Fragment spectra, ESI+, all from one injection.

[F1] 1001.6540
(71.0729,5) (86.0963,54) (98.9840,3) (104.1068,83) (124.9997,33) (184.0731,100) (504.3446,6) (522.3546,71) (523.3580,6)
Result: Low-mass fragments fit 104.1068 C5H14NO+, 86.0963 C5H12N+. Collision energy 27.5.

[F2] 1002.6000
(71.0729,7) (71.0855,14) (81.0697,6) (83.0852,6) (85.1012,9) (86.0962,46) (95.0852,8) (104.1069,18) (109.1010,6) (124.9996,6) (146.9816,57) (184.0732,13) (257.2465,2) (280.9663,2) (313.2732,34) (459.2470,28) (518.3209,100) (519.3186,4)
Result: Low-mass fragments fit 109.1010 C8H13+, 104.1069 C5H14NO+, 95.0852 C7H11+, 86.0962 C5H12N+, 85.1012 C6H13+, 83.0852 C6H11+, 81.0697 C6H9+, 71.0855 C5H11+. Collision energy 27.5.

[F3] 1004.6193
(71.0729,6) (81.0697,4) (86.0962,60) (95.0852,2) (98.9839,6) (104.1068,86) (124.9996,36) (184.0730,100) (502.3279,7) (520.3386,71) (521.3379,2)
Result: Low-mass fragments fit 104.1068 C5H14NO+, 86.0962 C5H12N+. Collision energy 27.5.

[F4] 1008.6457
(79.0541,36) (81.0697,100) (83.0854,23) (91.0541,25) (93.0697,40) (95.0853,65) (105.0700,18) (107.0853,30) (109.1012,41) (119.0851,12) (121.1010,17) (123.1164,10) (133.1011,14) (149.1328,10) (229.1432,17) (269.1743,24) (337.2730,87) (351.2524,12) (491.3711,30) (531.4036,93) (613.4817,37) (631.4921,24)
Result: Low-mass fragments fit 149.1328 C11H17+, 133.1011 C10H13+, 123.1164 C9H15+, 121.1010 C9H13+, 119.0851 C9H11+, 109.1012 C8H13+, 107.0853 C8H11+, 105.0700 C8H9+, 95.0853 C7H11+, 93.0697 C7H9+, 91.0541 C7H7+, 83.0854 C6H11+, 81.0697 C6H9+, 79.0541 C6H7+. Collision energy 27.5.

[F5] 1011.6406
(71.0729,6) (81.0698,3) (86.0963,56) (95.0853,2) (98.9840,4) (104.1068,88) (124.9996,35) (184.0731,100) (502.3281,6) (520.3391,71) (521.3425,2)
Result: Low-mass fragments fit 104.1068 C5H14NO+, 86.0963 C5H12N+. Collision energy 27.5.

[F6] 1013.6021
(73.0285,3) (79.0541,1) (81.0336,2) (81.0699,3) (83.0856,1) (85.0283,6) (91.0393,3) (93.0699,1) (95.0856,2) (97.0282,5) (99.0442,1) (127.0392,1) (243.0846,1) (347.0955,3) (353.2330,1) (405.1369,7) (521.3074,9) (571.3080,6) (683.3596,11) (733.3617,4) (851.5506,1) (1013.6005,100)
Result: Precursor loses C6H10O5 to 851.5506. Low-mass fragments fit 127.0392 C6H7O3+, 99.0442 C5H7O2+, 97.0282 C5H5O2+, 95.0856 C7H11+, 93.0699 C7H9+, 91.0393 C3H7O3+, 85.0283 C4H5O2+, 83.0856 C6H11+, 81.0699 C6H9+, 81.0336 C5H5O+, 79.0541 C6H7+, 73.0285 C3H5O2+. Collision energy 27.5.

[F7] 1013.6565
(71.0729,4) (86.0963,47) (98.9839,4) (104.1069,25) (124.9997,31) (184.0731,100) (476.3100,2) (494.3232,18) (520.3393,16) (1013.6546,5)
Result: Low-mass fragments fit 104.1069 C5H14NO+, 86.0963 C5H12N+. Collision energy 27.5.

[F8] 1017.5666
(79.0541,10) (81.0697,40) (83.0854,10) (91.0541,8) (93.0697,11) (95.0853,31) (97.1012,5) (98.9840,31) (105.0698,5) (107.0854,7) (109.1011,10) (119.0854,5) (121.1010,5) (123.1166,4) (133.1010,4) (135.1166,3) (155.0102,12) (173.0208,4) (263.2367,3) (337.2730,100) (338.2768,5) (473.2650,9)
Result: Low-mass fragments fit 121.1010 C9H13+, 109.1011 C8H13+, 107.0854 C8H11+, 105.0698 C8H9+, 95.0853 C7H11+, 93.0697 C7H9+, 91.0541 C7H7+, 83.0854 C6H11+, 81.0697 C6H9+, 79.0541 C6H7+. Collision energy 27.5.

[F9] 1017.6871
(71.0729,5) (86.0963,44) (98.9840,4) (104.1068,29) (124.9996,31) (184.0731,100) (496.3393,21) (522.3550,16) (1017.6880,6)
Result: Low-mass fragments fit 104.1068 C5H14NO+, 86.0963 C5H12N+. Collision energy 27.5.

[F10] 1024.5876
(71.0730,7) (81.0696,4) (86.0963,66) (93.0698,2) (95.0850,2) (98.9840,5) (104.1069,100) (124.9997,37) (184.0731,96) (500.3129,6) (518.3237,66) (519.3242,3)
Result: Low-mass fragments fit 104.1069 C5H14NO+, 86.0963 C5H12N+. Collision energy 27.5.

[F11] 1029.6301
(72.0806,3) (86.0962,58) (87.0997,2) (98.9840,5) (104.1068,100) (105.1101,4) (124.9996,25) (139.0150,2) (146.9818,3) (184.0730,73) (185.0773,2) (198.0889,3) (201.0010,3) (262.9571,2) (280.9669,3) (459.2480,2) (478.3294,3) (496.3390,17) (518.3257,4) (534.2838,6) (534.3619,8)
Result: Low-mass fragments fit 104.1068 C5H14NO+, 86.0962 C5H12N+. Collision energy 27.5.

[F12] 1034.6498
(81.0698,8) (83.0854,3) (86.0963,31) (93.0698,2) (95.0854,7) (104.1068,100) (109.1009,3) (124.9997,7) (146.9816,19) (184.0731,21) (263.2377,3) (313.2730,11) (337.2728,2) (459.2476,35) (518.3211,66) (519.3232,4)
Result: Low-mass fragments fit 104.1068 C5H14NO+, 95.0854 C7H11+, 86.0963 C5H12N+, 81.0698 C6H9+. Collision energy 27.5.

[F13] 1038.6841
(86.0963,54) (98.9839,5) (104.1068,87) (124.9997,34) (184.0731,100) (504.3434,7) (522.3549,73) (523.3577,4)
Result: Low-mass fragments fit 104.1068 C5H14NO+, 86.0963 C5H12N+. Collision energy 27.5.

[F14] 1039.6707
(81.0696,3) (86.0963,63)(C5H12N+) (98.9839,5)(H4O4P+) (104.1068,91)(C5H14NO+) (124.9996,40)(C2H6O4P+) (184.0731,100)(C5H15NO4P+) (502.3286,7)(C26H49NO6P+) (520.3391,81) (1039.6694,8)(C52H101N2O14P2+ (precursor))
Result: Best ion formula, uncertain: C52H101N2O14P2+. Collision energy 27.5.

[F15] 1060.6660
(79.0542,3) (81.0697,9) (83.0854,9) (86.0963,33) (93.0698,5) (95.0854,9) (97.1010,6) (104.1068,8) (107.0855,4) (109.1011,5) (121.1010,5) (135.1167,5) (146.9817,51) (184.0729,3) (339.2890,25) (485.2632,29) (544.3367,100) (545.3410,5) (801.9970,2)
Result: Low-mass fragments fit 121.1010 C9H13+, 104.1068 C5H14NO+, 97.1010 C7H13+, 95.0854 C7H11+, 93.0698 C7H9+, 86.0963 C5H12N+, 83.0854 C6H11+, 81.0697 C6H9+. Collision energy 27.5.

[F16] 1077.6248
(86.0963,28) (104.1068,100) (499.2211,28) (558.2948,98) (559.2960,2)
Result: Low-mass fragments fit 104.1068 C5H14NO+, 86.0963 C5H12N+. Collision energy 27.5.

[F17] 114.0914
(55.0181,2)(C3H3O+ (C3H9N lost)) (55.0545,1)(C4H7+ (C2H5NO lost)) (56.9650,1) (59.0494,2)(C3H7O+ (C3H5N lost)) (67.0542,1)(C5H7+ (CH5NO lost)) (68.0493,1)(C4H6N+ (C2H6O lost)) (69.0335,4)(C4H5O+ (C2H7N lost)) (69.0698,7)(C5H9+ (CH3NO lost)) (70.0650,1)(C4H8N+ (C2H4O lost)) (71.0290,11) (72.0442,1)(C3H6NO+ (C3H6 lost)) (72.0806,1)(C4H10N+ (C2H2O lost)) (79.0541,9)(C6H7+ (H2O + NH3 lost)) (80.0342,11) (86.0960,1)(C5H12N+ (CO lost)) (87.0075,1) (87.0439,3) (96.0805,6)(C6H10N+ (H2O lost)) (97.0282,1) (97.0646,3)(C6H9O+ (NH3 lost)) (104.9075,1) (114.0912,100)(C6H12NO+ (precursor))
Result: The ion is C6H12NO+. Collision energy 27.5.

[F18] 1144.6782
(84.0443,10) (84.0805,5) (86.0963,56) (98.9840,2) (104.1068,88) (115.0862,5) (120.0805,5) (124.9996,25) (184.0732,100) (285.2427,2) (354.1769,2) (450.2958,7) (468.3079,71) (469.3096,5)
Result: Low-mass fragments fit 120.0805 C8H10N+, 104.1068 C5H14NO+, 86.0963 C5H12N+, 84.0443 C4H6NO+. Collision energy 27.5.

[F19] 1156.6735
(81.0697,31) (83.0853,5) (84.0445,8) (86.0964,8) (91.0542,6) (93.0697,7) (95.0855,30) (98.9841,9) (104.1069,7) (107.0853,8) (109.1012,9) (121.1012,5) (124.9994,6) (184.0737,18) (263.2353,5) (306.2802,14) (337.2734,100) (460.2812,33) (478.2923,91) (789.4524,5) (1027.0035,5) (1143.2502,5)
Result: Low-mass fragments fit 121.1012 C9H13+, 109.1012 C8H13+, 107.0853 C8H11+, 104.1069 C5H14NO+, 95.0855 C7H11+, 93.0697 C7H9+, 91.0542 C7H7+, 86.0964 C5H12N+, 84.0445 C4H6NO+, 83.0853 C6H11+, 81.0697 C6H9+. Collision energy 27.5.

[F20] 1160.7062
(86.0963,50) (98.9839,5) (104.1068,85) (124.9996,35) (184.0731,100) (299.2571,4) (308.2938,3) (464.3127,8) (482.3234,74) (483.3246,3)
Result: Low-mass fragments fit 104.1068 C5H14NO+, 86.0963 C5H12N+. Collision energy 27.5.

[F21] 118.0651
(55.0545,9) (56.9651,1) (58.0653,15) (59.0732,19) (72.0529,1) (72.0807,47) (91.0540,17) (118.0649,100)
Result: The ion is C8H8N+. Collision energy 27.5.

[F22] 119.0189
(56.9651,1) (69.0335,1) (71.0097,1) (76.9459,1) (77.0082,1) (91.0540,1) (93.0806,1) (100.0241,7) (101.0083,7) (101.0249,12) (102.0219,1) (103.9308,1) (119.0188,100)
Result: Precursor loses H2O to 101.0083. Collision energy 27.5.

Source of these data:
Organism listed for the study: Triticum aestivum
Acquired on: Q Exactive
Data set: Reference metabolome of Triticum aestivum, several tissues, redundant spectra removed
